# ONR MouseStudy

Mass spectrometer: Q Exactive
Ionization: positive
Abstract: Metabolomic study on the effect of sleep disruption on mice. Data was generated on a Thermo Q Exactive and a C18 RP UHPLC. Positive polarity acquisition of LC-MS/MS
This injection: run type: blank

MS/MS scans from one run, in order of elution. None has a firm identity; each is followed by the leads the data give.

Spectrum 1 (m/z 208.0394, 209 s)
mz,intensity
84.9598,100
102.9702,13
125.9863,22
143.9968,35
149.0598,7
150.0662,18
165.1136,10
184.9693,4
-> Likely inorganic or metal-containing ion. Confidence 0.80.

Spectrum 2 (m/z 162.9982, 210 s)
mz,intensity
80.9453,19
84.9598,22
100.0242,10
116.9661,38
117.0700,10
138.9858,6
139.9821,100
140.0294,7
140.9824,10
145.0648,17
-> Likely inorganic or metal-containing ion. Confidence 0.80.

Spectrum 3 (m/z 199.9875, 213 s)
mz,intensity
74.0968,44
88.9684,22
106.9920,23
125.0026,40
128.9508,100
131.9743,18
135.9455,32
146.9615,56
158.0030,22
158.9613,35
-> Likely inorganic or metal-containing ion. Confidence 0.80.

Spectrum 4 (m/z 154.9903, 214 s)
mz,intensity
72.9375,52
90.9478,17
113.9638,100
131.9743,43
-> Likely inorganic or metal-containing ion. Confidence 0.80.

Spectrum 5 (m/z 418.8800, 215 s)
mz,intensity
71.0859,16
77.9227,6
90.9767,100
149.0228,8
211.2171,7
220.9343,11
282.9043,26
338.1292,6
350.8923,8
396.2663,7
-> Likely inorganic or metal-containing ion. Confidence 0.80.

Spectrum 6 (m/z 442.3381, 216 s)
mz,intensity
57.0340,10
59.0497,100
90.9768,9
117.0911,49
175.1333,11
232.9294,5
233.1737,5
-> [M+NH4]+ of C21H44O8, probably PPG (7), CC(O)COC(C)COC(C)COC(C)COC(C)COC(C)COC(C)CO. Likely class: Organooxygen compounds. Confidence 0.84.
Possible structures for C21H44O8 [M+NH4]+ (probability): PPG (7), CC(O)COC(C)COC(C)COC(C)COC(C)COC(C)COC(C)CO: 0.84; CC(O)COCC(C)OCC(C)OCC(C)OCC(C)OCC(C)OCC(C)O: 0.03; none of these: 0.13

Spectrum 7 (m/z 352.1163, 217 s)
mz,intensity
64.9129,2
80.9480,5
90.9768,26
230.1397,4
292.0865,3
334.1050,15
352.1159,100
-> Tentative composition C18H19NNaO5+. A better scan would help confirm this.

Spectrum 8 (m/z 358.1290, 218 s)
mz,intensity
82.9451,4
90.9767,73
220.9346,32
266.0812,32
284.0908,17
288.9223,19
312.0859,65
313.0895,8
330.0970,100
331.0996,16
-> Tentative composition C19H20NO6+. Confidence 0.62.
